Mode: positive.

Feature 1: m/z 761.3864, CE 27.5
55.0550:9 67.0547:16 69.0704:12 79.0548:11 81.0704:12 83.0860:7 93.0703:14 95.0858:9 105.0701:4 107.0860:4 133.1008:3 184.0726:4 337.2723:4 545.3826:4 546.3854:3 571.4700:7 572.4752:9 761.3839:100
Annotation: By mass alone: 133.1008 C10H13+, 107.0860 C8H11+, 105.0701 C8H9+, 95.0858 C7H11+, 93.0703 C7H9+, 83.0860 C6H11+, 81.0704 C6H9+, 79.0548 C6H7+, 69.0704 C5H9+, 67.0547 C5H7+.

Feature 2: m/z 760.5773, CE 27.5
57.0706:50[C4H9+] 69.0705:5[C5H9+] 71.0860:34[C5H11+] 73.0654:6[C4H9O+] 83.0859:5[C6H11+] 85.1017:17[C6H13+] 87.0445:15[C4H7O2+] 89.0601:100[C4H9O2+] 95.0857:5[C7H11+] 97.1018:5[C7H13+] 117.0910:6[C6H13O2+] 125.0000:4 133.0860:39[C6H13O3+] 177.1114:13[C8H17O4+] 184.0736:12[C9H12O4+•] 464.1956:4 743.5509:5[C38H79O13+ loss of NH3] 760.5760:6[precursor]
Annotation: [M+NH4]+ of C38H78O13; a weak lead is CCCCCCCCCCCCCCOCCOCCOCCOCCOCCOCCOCCOCCOCCOCCOCCOCCO or something close to it. Class: Organooxygen compounds.
Structure candidates for C38H78O13 [M+NH4]+, most likely first: CCCCCCCCCCCCCCOCCOCCOCCOCCOCCOCCOCCOCCOCCOCCOCCOCCO 0.51; other 0.49

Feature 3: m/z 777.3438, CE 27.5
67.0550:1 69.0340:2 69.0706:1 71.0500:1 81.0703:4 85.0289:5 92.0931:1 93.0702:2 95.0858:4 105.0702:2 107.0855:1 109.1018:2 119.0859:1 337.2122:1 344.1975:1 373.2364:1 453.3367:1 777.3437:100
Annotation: By mass alone: 119.0859 C9H11+, 109.1018 C8H13+, 107.0855 C8H11+, 105.0702 C8H9+, 95.0858 C7H11+, 93.0702 C7H9+, 85.0289 C4H5O2+, 81.0703 C6H9+, 69.0340 C4H5O+.

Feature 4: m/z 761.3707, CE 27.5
69.0705:1[C5H9+] 95.0496:1[C6H7O+] 113.0602:1[C6H9O2+] 701.3509:1[C36H54NaO12+ loss of C2H4O2] 761.3705:100[precursor]
Annotation: [M+Na]+ of C38H58O14; a weak lead is Urechitoxin, COC1CC(OC2CCC3(C)C(CCC4C3CCC3(C)C(C5=CC(=O)OC5)C(OC(C)=O)CC43O)C2)OC(C)C1OC1OC(CO)C(O)C(O)C1O or something close to it. Class: Steroids and steroid derivatives.
Structure candidates for C38H58O14 [M+Na]+, most likely first: Urechitoxin, COC1CC(OC2CCC3(C)C(CCC4C3CCC3(C)C(C5=CC(=O)OC5)C(OC(C)=O)CC43O)C2)OC(C)C1OC1OC(CO)C(O)C(O)C1O 0.47; COC1CC(OC2C(CO)OC(OC3CC4CCC5C(CCC6(C)C(C7=CC(=O)OC7)CCC56O)C4(C)C(OC(C)=O)C3)C(O)C2O)OC(C)C1O (in silico) 0.03; other 0.50

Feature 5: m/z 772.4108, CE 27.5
67.0549:14[C5H7+] 69.0341:83[C4H5O+] 71.0497:11[C4H7O+] 85.0288:24[C4H5O2+] 85.0653:13[C5H9O+] 95.0494:27[C6H7O+] 97.0287:9[C5H5O2+] 97.0650:6[C6H9O+] 113.0598:41[C6H9O2+] 117.0335:20[C8H5O+] 145.0282:68[C9H5O2+] 145.0857:13[C7H13O3+] 149.0596:10[C9H9O2+] 177.0543:100[C10H9O3+] 335.1995:7 353.2102:36[C23H29O3+] 371.2205:12 449.2521:9
Annotation: Tentative composition C38H62NO15+. Class: Steroids and steroid derivatives.
Structure candidates for C38H58O15 [M+NH4]+, most likely first: COC1C(O)C(OC2CCC3(C)C(CCC4C3CCC3(C)C(C5=CC(=O)OC5)C(OC(C)=O)CC43O)C2)OC(C)C1OC1OC(CO)C(O)C(O)C1O 0.20; other 0.80

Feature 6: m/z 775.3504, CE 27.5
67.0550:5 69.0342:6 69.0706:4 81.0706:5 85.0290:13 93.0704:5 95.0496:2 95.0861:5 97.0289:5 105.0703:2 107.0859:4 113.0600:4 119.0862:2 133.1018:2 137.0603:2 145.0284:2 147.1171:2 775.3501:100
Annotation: By mass alone: 147.1171 C11H15+, 137.0603 C8H9O2+, 113.0600 C6H9O2+, 107.0859 C8H11+, 105.0703 C8H9+, 97.0289 C5H5O2+, 95.0861 C7H11+, 95.0496 C6H7O+, 93.0704 C7H9+.

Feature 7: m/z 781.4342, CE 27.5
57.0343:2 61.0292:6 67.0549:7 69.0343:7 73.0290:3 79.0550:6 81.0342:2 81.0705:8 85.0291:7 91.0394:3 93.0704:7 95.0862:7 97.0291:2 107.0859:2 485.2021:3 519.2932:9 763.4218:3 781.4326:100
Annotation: By mass alone: 107.0859 C8H11+, 93.0704 C7H9+, 91.0394 C3H7O3+, 81.0705 C6H9+.

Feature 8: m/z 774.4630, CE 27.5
57.0343:22[C3H5O+] 67.0549:77[C5H7+] 69.0705:20[C5H9+] 79.0547:43[C6H7+] 81.0704:69[C6H9+] 91.0546:60[C7H7+] 93.0702:56[C7H9+] 95.0859:44[C7H11+] 105.0702:39[C8H9+] 107.0859:52[C8H11+] 109.1015:55[C8H13+] 121.1014:19[C9H13+] 133.1011:100[C10H13+] 151.1115:43[C10H15O+] 161.0959:19[C11H13O+] 317.1587:55[C15H25O7+] 335.2574:98[C21H35O3+] 577.3726:50[C33H53O8+]
Annotation: C39H68NO14+; most likely C39H64O14 as [M+NH4]+. No structure assigned.

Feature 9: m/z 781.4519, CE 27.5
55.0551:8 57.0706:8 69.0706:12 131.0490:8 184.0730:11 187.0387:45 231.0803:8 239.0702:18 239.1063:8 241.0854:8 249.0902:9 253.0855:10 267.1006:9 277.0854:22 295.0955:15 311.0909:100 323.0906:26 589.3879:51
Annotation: Unassigned.

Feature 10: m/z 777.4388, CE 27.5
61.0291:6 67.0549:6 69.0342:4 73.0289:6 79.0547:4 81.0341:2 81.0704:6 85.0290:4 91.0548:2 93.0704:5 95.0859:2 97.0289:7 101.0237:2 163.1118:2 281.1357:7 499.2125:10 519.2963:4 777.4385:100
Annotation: By mass alone: 163.1118 C11H15O+, 101.0237 C4H5O3+, 97.0289 C5H5O2+, 95.0859 C7H11+, 93.0704 C7H9+, 91.0548 C7H7+, 85.0290 C4H5O2+, 81.0704 C6H9+, 81.0341 C5H5O+, 79.0547 C6H7+, 73.0289 C3H5O2+. Commonly read as 91.0548 (benzyl or tropylium), though other structures fit.

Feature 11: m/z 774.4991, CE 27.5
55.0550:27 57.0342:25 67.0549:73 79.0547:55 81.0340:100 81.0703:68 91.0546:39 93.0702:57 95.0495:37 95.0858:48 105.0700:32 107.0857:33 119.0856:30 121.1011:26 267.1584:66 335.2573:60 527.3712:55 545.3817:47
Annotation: By mass alone: 121.1011 C9H13+, 119.0856 C9H11+, 107.0857 C8H11+, 105.0700 C8H9+, 95.0858 C7H11+, 95.0495 C6H7O+, 93.0702 C7H9+, 91.0546 C7H7+, 81.0703 C6H9+, 81.0340 C5H5O+, 79.0547 C6H7+. Commonly read as 91.0546 (benzyl or tropylium), though other structures fit.

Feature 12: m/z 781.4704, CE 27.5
57.0343:3[C3H5O+] 61.0291:7[C2H5O2+] 67.0550:8[C5H7+] 69.0341:4[C4H5O+] 73.0291:4[C3H5O2+] 79.0549:3[C6H7+] 81.0342:3[C5H5O+] 81.0703:9[C6H9+] 85.0287:5[C4H5O2+] 91.0396:3[C3H7O3+] 91.0546:3[C7H7+] 93.0705:4[C7H9+] 95.0860:6[C7H11+] 97.0289:5[C5H5O2+] 283.1512:5[C13H24NaO5+] 501.2294:8[C22H38NaO11+] 521.3068:8 781.4695:100[precursor]
Annotation: Tentative composition C40H70NaO13+.

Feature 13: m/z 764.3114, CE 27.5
131.0490:23[C9H7O+] 137.0595:52[C8H9O2+] 151.0388:45[C8H7O3+] 163.0747:13[C10H11O2+] 167.0700:39[C9H11O3+] 175.0750:21[C11H11O2+] 181.0493:20[C9H9O4+] 191.0700:45[C11H11O3+] 265.0851:20 291.1003:16 309.1109:18 311.1264:12 319.0959:17[C20H15O4+] 337.1062:84[C20H17O5+] 339.1222:12[C20H19O5+] 351.1216:19 369.1324:100[C21H21O6+] 387.1428:25[C21H23O7+]
Annotation: C37H50NO16+; most likely C37H46O16 as [M+NH4]+. No structure assigned.

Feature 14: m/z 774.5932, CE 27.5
55.0549:13[C4H7+] 57.0707:46[C4H9+] 67.0549:36[C5H7+] 69.0704:12[C5H9+] 71.0861:38[C5H11+] 79.0547:27[C6H7+] 81.0706:26[C6H9+] 85.1015:21[C6H13+] 87.0443:15[C4H7O2+] 89.0601:100[C4H9O2+] 91.0545:23[C7H7+] 93.0702:21[C7H9+] 95.0858:21[C7H11+] 105.0700:22[C8H9+] 107.0856:15[C8H11+] 119.0857:15[C9H11+] 133.0853:25[C6H13O3+] 133.1013:15[C10H13+]
Annotation: Tentative composition C39H84NO13+.

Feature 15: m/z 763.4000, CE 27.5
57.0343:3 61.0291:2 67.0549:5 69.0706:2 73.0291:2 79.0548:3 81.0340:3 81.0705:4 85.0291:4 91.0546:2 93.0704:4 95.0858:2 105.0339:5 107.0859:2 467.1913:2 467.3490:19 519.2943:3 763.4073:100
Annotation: By mass alone: 107.0859 C8H11+, 95.0858 C7H11+, 93.0704 C7H9+, 91.0546 C7H7+, 81.0705 C6H9+, 81.0340 C5H5O+, 79.0548 C6H7+.

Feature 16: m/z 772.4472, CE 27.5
55.0550:57[C4H7+] 67.0549:85[C5H7+] 69.0705:69[C5H9+] 79.0548:83[C6H7+] 81.0339:52[C5H5O+] 81.0704:100[C6H9+] 83.0860:41[C6H11+] 91.0545:99[C7H7+] 93.0702:69[C7H9+] 95.0859:41[C7H11+] 105.0701:54[C8H9+] 107.0858:49[C8H11+] 119.0855:42[C9H11+] 163.1113:39[C11H15O+] 283.1527:46 291.1951:59[C18H27O3+] 557.3457:61 575.3589:45[C33H51O8+]
Annotation: C39H66NO14+; most likely C39H62O14 as [M+NH4]+. No structure assigned.

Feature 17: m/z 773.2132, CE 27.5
57.0342:4 61.0291:2 69.0341:6[C4H5O+] 71.0497:10[C4H7O+] 81.0339:2 85.0289:25[C4H5O2+] 91.0546:6[C7H7+] 97.0287:4[C5H5O2+] 127.0388:3 137.0232:2 153.0180:4 229.0490:4 257.0436:3 303.0492:100[C15H11O7+] 465.1017:23[C21H21O12+]
Annotation: C33H41O21+; most likely C33H40O21 as [M+H]+. No structure assigned. Class: Flavonoids.
Structure candidates for C33H40O21 [M+H]+, most likely first: CC1OC(OC2C(Oc3c(-c4ccc(O)c(O)c4)oc4cc(OC5OC(CO)C(O)C(O)C5O)cc(O)c4c3=O)OC(CO)C(O)C2O)C(O)C(O)C1O 0.08; CC1OC(OCC2OC(Oc3c(-c4ccc(O)cc4)oc4cc(O)c(OC5OC(CO)C(O)C(O)C5O)c(O)c4c3=O)C(O)C(O)C2O)C(O)C(O)C1O 0.04; CC1OC(OCC2OC(Oc3cc(O)c4c(=O)c(OC5OC(CO)C(O)C(O)C5O)c(-c5ccc(O)c(O)c5)oc4c3)C(O)C(O)C2O)C(O)C(O)C1O 0.03; other 0.85

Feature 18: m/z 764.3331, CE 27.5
69.0339:2 81.0338:4[C5H5O+] 85.0287:2 89.0389:3 97.0284:2 117.0335:12[C8H5O+] 145.0282:56[C9H5O2+] 149.0595:6[C9H9O2+] 177.0542:100[C10H9O3+] 321.0954:3 339.1064:10
Annotation: Tentative composition C34H54NO18+.

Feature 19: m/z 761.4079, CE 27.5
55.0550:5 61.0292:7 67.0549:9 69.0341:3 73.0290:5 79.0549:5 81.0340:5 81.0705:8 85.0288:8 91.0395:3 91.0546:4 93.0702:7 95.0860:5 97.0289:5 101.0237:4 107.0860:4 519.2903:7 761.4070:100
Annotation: By mass alone: 107.0860 C8H11+, 101.0237 C4H5O3+, 97.0289 C5H5O2+, 95.0860 C7H11+, 93.0702 C7H9+, 91.0546 C7H7+, 91.0395 C3H7O3+, 85.0288 C4H5O2+, 81.0705 C6H9+, 81.0340 C5H5O+, 73.0290 C3H5O2+. Commonly read as 91.0546 (benzyl or tropylium), though other structures fit.

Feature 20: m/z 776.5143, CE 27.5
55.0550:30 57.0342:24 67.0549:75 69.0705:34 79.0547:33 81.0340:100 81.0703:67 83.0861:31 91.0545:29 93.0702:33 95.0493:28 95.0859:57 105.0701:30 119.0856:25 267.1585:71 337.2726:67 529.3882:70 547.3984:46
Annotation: By mass alone: 119.0856 C9H11+, 105.0701 C8H9+, 95.0859 C7H11+, 95.0493 C6H7O+, 93.0702 C7H9+, 91.0545 C7H7+, 83.0861 C6H11+, 81.0703 C6H9+, 81.0340 C5H5O+, 79.0547 C6H7+, 69.0705 C5H9+. Commonly read as 91.0545 (benzyl or tropylium), though other structures fit.

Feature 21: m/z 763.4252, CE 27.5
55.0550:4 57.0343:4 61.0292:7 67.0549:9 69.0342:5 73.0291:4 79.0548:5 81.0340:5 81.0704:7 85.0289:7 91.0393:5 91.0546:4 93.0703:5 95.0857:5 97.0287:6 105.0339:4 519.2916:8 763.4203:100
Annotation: By mass alone: 97.0287 C5H5O2+, 95.0857 C7H11+, 93.0703 C7H9+, 91.0546 C7H7+, 91.0393 C3H7O3+, 85.0289 C4H5O2+, 81.0704 C6H9+, 81.0340 C5H5O+, 79.0548 C6H7+. Commonly read as 91.0546 (benzyl or tropylium), though other structures fit.

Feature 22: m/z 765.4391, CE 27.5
57.0343:3[C3H5O+] 61.0291:9[C2H5O2+] 67.0548:6[C5H7+] 69.0342:5[C4H5O+] 73.0290:6[C3H5O2+] 79.0549:5[C6H7+] 81.0341:3[C5H5O+] 81.0703:7[C6H9+] 91.0393:4[C3H7O3+] 91.0547:3[C7H7+] 93.0702:8[C7H9+] 95.0859:5[C7H11+] 97.0286:7[C5H5O2+] 243.0839:3[C9H16NaO6+] 443.1862:4 487.2141:4[C21H36NaO11+] 519.2919:12[C27H44NaO8+] 765.4377:100[precursor]
Annotation: C39H66NaO13+; most likely C39H66O13 as [M+Na]+. No structure assigned.

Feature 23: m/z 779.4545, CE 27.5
57.0344:3[C3H5O+] 61.0291:7[C2H5O2+] 67.0549:6[C5H7+] 69.0342:3[C4H5O+] 73.0290:6[C3H5O2+] 79.0548:5[C6H7+] 81.0341:4[C5H5O+] 81.0703:6[C6H9+] 85.0289:6[C4H5O2+] 91.0394:4[C3H7O3+] 93.0702:6[C7H9+] 95.0858:4[C7H11+] 97.0287:5[C5H5O2+] 243.0827:3 283.1505:6 501.2301:9[C22H38NaO11+] 519.2915:8[C27H44NaO8+] 779.4530:100[precursor]
Annotation: C40H68NaO13+; most likely C40H68O13 as [M+Na]+. No structure assigned.

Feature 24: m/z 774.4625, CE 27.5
69.0342:19[C4H5O+] 81.0704:27[C6H9+] 85.0289:100[C4H5O2+] 93.0702:13[C7H9+] 95.0858:15[C7H11+] 97.0287:27[C5H5O2+] 105.0701:14[C8H9+] 107.0857:12[C8H11+] 127.0390:21[C6H7O3+] 133.1011:11[C10H13+] 145.0494:26[C6H9O4+] 145.1012:13[C11H13+] 147.1165:18[C11H15+] 159.1167:18[C12H15+] 161.1324:14[C12H17+] 255.2098:17 299.2359:16 379.2987:17[C27H39O+]
Annotation: C39H68NO14+; most likely C39H64O14 as [M+NH4]+. No structure assigned. Class: Steroids and steroid derivatives.

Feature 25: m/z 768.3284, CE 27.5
67.0549:15[C5H7+] 81.0340:24[C5H5O+] 81.0703:11[C6H9+] 109.0286:19[C6H5O2+] 109.1014:47[C8H13+] 121.0647:13[C8H9O+] 127.0389:15[C6H7O3+] 137.0598:11[C8H9O2+] 137.0959:100[C9H13O+] 149.0596:18[C9H9O2+] 165.0907:57[C10H13O2+] 167.0700:96[C9H11O3+] 177.0543:35[C10H9O3+] 209.0806:16[C11H13O4+] 227.0909:36[C11H15O5+] 327.1432:15[C16H23O7+] 453.1751:11[C22H29O10+] 471.1855:16[C22H31O11+]
Annotation: Tentative composition C33H54NO19+.

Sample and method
Study organism: Crataegus pinnatifida
Mass spectrometer: Q Exactive
Title: Reference metabolome of Crataegus pinnatifida, several tissues, redundant spectra removed
